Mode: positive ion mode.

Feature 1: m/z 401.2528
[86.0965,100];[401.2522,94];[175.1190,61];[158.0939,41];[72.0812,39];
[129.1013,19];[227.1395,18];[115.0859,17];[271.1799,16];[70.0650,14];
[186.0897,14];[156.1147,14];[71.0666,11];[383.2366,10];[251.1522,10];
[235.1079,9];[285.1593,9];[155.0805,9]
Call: Low-mass fragments fit 115.0859 C5H11N2O+, 86.0965 C5H12N+, 72.0812 C4H10N+, 70.0650 C4H8N+. Formula candidates: C17H33N6O5+ 0.12. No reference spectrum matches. It comes off at 443 s.

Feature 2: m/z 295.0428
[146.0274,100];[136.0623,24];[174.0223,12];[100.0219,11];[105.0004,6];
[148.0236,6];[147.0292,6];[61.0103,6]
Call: Ion formula probably C9H15N2O5S2+. Confidence 0.62. It comes off at 443 s.
Candidates for C9H14N2O5S2 [M+H]+, with the chance of each: CC1(C(=O)NC(CS)C(=O)O)NC(C(=O)O)CS1 (in silico) 7% | O=C(O)C(CS)NC(=O)C1CSCC(C(=O)O)N1 (in silico) 3% | something else 90%
Fragment ions: 61.0103 = C2H5S+ | 100.0219 = C4H6NS+ | 105.0004 = C3H5O2S+ | 136.0623 = C7H8N2O+• | 146.0274 = C5H8NO2S+ | 148.0236 = C4H6NO5+ | 174.0223 = C6H8NO3S+

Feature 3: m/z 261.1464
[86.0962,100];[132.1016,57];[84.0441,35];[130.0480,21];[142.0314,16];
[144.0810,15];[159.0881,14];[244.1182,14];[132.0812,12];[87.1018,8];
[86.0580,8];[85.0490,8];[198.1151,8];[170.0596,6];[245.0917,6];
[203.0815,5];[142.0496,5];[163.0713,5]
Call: [M+H]+ of C11H20N2O5; a weak lead is gamma-Glutamylleucine, CC(C)CC(NC(=O)CCC(N)C(=O)O)C(=O)O or something close to it. Class: Carboxylic acids and derivatives. Confidence 0.53. It comes off at 447 s.
Candidates for C11H20N2O5 [M+H]+, with the chance of each: gamma-Glutamylleucine, CC(C)CC(NC(=O)CCC(N)C(=O)O)C(=O)O 53% | gamma-Glu-Ile, CCC(C)C(NC(=O)CCC(N)C(=O)O)C(=O)O 15% | 2-[[(4S)-4-amino-4-carboxybutanoyl]amino]hexanoic acid, CCCCC(NC(=O)CCC(N)C(=O)O)C(=O)O 8% | something else 24%
Fragment ions: 84.0441 = C4H6NO+ | 86.0962 = C5H12N+ | 132.0812 = C9H10N+ | 132.1016 = C6H14NO2+ | 142.0496 = C6H8NO3+ | 144.0810 = C10H10N+ | 163.0713 = C5H11N2O4+ | 244.1182 = C11H18NO5+

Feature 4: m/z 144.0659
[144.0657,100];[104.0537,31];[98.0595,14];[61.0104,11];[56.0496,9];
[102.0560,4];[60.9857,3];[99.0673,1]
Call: Ion formula C6H10NO3+; adduct and structure open. This scan alone may not settle the call. It comes off at 451 s.

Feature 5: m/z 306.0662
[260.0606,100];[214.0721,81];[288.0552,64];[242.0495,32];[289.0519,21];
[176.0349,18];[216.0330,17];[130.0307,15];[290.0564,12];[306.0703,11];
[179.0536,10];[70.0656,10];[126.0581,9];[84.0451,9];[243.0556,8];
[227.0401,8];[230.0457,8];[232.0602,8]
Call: Neutral losses: CH2O2 + H2O to 242.0495. Low-mass fragments fit 84.0451 C4H6NO+, 70.0656 C4H8N+. Formula: undetermined. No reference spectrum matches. It comes off at 458 s.

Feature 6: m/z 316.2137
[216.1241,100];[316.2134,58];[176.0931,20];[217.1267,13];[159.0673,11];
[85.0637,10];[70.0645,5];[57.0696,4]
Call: Ion formula probably C16H30NO5+. The call may need more than this one scan. Confidence 0.81. It comes off at 459 s.
Candidates for C16H29NO5 [M+H]+, with the chance of each: COC(=O)CCC(=O)OCCN1C(C)(C)CC(O)CC1(C)C 15% | something else 85%
Fragment ions: 57.0696 = C4H9+ | 70.0645 = C4H8N+ | 159.0673 = C10H9NO+• | 216.1241 = C10H18NO4+ | 316.2134 = precursor

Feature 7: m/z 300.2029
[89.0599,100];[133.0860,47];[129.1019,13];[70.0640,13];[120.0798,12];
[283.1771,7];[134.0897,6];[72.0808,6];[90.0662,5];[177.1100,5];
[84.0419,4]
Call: [M+NH4]+ of C12H26O7; best candidate, uncertain: Hexaethylene glycol, OCCOCCOCCOCCOCCOCCO. Another ion of the same compound would help confirm this. Confidence 0.52. It comes off at 463 s.
Fragment ions: 89.0599 = C4H9O2+ | 133.0860 = C6H13O3+

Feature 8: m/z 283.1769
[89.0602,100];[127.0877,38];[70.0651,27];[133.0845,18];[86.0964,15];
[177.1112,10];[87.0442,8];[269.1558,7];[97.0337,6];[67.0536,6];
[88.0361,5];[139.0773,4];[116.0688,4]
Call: Low-mass fragments fit 89.0602 C4H9O2+, 86.0964 C5H12N+, 70.0651 C4H8N+, 67.0536 C5H7+. Formula: undetermined. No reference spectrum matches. It comes off at 464 s.

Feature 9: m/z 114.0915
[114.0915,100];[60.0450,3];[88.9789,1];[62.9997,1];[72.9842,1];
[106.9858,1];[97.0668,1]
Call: Ion formula probably C6H12NO+. This scan alone may not settle the call. It comes off at 464 s.

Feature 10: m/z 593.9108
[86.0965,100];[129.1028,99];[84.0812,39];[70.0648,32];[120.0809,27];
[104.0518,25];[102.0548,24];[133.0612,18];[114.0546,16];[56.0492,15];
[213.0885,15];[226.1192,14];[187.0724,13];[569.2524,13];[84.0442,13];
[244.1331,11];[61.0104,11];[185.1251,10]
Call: Low-mass fragments fit 129.1028 C6H13N2O+, 120.0809 C8H10N+, 114.0546 C5H8NO2+, 102.0548 C4H8NO2+, 86.0965 C5H12N+, 84.0812 C5H10N+, 84.0442 C4H6NO+, 70.0648 C4H8N+, 56.0492 C3H6N+. Formula: undetermined. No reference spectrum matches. It comes off at 494 s.

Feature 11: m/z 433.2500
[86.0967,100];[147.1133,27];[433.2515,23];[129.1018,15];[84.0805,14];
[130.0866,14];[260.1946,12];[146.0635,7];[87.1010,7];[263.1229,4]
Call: C19H37N4O5S+; most likely C19H36N4O5S as [M+H]+. No structure assigned. Confidence 0.88. It comes off at 501 s.
Fragment ions: 84.0805 = C5H10N+ | 86.0967 = C5H12N+ | 129.1018 = C6H13N2O+ | 130.0866 = C6H12NO2+ | 146.0635 = C6H12NOS+ | 147.1133 = C6H15N2O2+ | 433.2515 = precursor

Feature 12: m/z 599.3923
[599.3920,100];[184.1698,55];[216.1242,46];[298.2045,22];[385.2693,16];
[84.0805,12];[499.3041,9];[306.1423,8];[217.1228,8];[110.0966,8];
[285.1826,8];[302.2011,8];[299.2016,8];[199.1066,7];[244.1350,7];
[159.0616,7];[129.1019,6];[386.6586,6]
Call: Low-mass fragments fit 110.0966 C7H12N+, 84.0805 C5H10N+. Formula: undetermined. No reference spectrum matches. It comes off at 501 s.

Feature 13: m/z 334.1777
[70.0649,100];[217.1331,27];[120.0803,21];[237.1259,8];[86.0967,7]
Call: [M+H]+ of C17H23N3O4; a weak lead is Pro-Phe-Ala, CC(NC(=O)C(Cc1ccccc1)NC(=O)C1CCCN1)C(=O)O or something close to it. Confidence 0.66. It comes off at 502 s.
Candidates for C17H23N3O4 [M+H]+, with the chance of each: Pro-Phe-Ala, CC(NC(=O)C(Cc1ccccc1)NC(=O)C1CCCN1)C(=O)O 66% | something else 34%
Fragment ions: 70.0649 = C4H8N+ | 86.0967 = C5H12N+ | 120.0803 = C8H10N+ | 217.1331 = C13H17N2O+

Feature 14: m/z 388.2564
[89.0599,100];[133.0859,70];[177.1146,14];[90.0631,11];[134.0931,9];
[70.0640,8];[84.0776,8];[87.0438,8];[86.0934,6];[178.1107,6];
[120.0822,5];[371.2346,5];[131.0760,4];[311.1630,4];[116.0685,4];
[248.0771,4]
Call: Likely Octaethylene glycol, OCCOCCOCCOCCOCCOCCOCCOCCO (C16H34O9, [M+NH4]+). This scan alone may not settle the call. Confidence 0.82. It comes off at 504 s.
Candidates for C16H34O9 [M+NH4]+, with the chance of each: Octaethylene glycol, OCCOCCOCCOCCOCCOCCOCCOCCO 82% | something else 18%
Fragment ions: 87.0438 = C4H7O2+ | 89.0599 = C4H9O2+ from *CCOCCO | 133.0859 = C6H13O3+ from *CCOCCOCCO | 177.1146 = C11H15NO+•

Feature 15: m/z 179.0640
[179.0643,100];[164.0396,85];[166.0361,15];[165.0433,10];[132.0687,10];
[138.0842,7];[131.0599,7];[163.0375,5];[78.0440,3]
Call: Low-mass fragments fit 131.0599 C8H7N2+. Formula candidates: C9H11N2S+ 0.39. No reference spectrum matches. It comes off at 510 s.

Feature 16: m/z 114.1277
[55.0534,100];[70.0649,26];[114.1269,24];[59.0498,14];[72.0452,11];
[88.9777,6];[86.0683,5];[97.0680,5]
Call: Neutral losses: C3H9N to 55.0534. Low-mass fragments fit 70.0649 C4H8N+. Formula: undetermined. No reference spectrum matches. It comes off at 511 s.

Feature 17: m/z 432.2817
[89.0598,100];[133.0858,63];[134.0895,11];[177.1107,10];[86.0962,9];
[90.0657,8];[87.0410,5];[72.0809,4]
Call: Likely Nonaethylene glycol, OCCOCCOCCOCCOCCOCCOCCOCCOCCO (C18H38O10, [M+NH4]+). Confidence 0.83. It comes off at 521 s.
Candidates for C18H38O10 [M+NH4]+, with the chance of each: Nonaethylene glycol, OCCOCCOCCOCCOCCOCCOCCOCCOCCO 83% | something else 17%
Fragment ions: 89.0598 = C4H9O2+ from *CCOCCO | 133.0858 = C6H13O3+ from *CCOCCOCCO

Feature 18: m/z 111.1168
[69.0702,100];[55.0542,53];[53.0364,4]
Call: Ion formula probably C8H15+. Confidence 0.78. It comes off at 526 s.
Candidates, with the chance of each: 1-Octen-3-ol, C=CC(O)CCCCC as [M+H-H2O]+ 15% | 5-methyl-4-methylidenehex-1-ene, C=CCC(=C)C(C)C as [M+H]+ 5% | 2,2,5-trimethylspiro[2.2]pentane, CC1CC12CC2(C)C as [M+H]+ 4% | something else 76%
Fragment ions: 55.0542 = C4H7+ | 69.0702 = C5H9+

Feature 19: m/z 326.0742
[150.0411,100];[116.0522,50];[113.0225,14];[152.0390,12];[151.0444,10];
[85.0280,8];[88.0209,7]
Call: Likely CCN(CC)C(=S)SC1OC(C(=O)O)C(O)C(O)C1O (C11H19NO6S2, [M+H]+). Confidence 0.77. It comes off at 541 s.
Candidates for C11H19NO6S2 [M+H]+, with the chance of each: CCN(CC)C(=S)SC1OC(C(=O)O)C(O)C(O)C1O 77% | something else 23%
Fragment ions: 85.0280 = C4H5O2+ | 88.0209 = C3H6NS+ | 113.0225 = C5H5O3+ | 116.0522 = C5H10NS+ from *C(=S)N(CC)CC | 150.0411 = C5H12NS2+ from *SC(=S)N(CC)CC

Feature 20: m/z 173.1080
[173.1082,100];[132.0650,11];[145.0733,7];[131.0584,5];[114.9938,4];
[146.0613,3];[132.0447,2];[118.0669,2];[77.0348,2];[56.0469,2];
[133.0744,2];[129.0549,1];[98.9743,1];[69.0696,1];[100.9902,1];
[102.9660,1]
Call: Ion formula C11H13N2+; adduct and structure open. This scan alone may not settle the call. It comes off at 541 s.

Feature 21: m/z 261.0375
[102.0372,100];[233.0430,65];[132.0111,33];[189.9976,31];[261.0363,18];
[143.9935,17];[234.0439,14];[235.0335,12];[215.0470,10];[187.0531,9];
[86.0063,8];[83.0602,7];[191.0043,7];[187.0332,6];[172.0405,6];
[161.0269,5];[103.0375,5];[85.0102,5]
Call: Ion formula probably C9H13N2O3S2+. Class: Carboxylic acids and derivatives. This scan alone may not settle the call. Confidence 0.70. It comes off at 545 s.
Fragment ions: 83.0602 = C4H7N2+ | 85.0102 = C4H5S+ | 86.0063 = C3H4NS+ | 102.0372 = C4H8NS+ | 132.0111 = C4H6NO2S+ | 143.9935 = C5H6NS2+ | 161.0269 = C6H9O3S+ | 187.0531 = C7H11N2O2S+ | 261.0363 = precursor

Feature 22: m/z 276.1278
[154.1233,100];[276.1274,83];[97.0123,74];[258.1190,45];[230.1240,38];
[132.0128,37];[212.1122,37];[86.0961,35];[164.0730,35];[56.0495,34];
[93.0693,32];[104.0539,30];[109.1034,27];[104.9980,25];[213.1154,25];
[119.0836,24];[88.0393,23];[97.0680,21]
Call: Ion formula probably C12H22NO4S+. This scan alone may not settle the call. It comes off at 557 s.

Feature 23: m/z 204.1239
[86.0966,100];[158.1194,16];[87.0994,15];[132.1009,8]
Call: Ion formula C9H18NO4+; adduct and structure open. This scan alone may not settle the call. Confidence 0.90. It comes off at 565 s.
Fragment ions: 86.0966 = C5H12N+

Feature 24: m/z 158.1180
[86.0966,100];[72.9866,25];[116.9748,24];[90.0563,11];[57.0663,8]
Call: C8H16NO2+; most likely C8H15NO2 as [M+H]+. No structure assigned. This scan alone may not settle the call. Confidence 0.71. It comes off at 566 s.
Fragment ions: 86.0966 = C5H12N+

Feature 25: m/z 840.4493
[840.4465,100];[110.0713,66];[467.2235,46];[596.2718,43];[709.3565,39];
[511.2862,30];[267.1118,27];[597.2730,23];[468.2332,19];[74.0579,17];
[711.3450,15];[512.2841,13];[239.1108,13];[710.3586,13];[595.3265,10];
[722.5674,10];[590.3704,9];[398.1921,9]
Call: Low-mass fragments fit 110.0713 C5H8N3+. Formula: undetermined. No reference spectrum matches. It comes off at 582 s.

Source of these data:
Sample origin: Homo sapiens
Instrument: 6545 Q-TOF LC/MS
Strain: A549
Material: lung cancer cell lysate
Project: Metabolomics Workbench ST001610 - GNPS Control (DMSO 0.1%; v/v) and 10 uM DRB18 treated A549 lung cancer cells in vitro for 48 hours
